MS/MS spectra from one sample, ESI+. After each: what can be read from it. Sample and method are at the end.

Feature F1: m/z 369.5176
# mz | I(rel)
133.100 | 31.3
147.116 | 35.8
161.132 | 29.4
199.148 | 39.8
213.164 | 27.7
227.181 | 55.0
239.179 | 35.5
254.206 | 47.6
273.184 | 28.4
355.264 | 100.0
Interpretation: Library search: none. No confident formula. Small ions: 161.132 C12H17+, 147.116 C11H15+. It comes off at 5.0 min.

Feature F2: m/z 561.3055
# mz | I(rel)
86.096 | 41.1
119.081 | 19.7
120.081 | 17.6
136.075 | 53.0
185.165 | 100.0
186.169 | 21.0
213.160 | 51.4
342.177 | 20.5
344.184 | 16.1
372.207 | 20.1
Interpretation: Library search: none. No confident formula. Small ions: 120.081 C8H10N+, 119.081 C4H11N2O2+, 86.096 C5H12N+. It comes off at 3.3 min.

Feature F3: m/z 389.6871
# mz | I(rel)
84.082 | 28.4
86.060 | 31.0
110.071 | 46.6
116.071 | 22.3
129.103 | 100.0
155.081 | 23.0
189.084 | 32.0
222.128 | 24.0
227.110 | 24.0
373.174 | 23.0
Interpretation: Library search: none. No confident formula. Small ions: 129.103 C6H13N2O+, 116.071 C5H10NO2+, 86.060 C4H8NO+, 84.082 C5H10N+. It comes off at 2.1 min.

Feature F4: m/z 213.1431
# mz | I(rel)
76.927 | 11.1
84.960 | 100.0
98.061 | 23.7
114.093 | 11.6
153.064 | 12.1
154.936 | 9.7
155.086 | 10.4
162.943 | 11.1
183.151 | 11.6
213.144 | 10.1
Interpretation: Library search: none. No confident formula. It comes off at 3.9 min.

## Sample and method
Organism: Cutibacterium acnes
Mass spectrometer: maXis
Strain: Propionibacterium acnes HL005PA2
Method: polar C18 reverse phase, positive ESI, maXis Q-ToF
Time: 72 h anaerobic incubation
Material: bacterial culture
Medium: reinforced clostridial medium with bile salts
Extract: methanol
Title: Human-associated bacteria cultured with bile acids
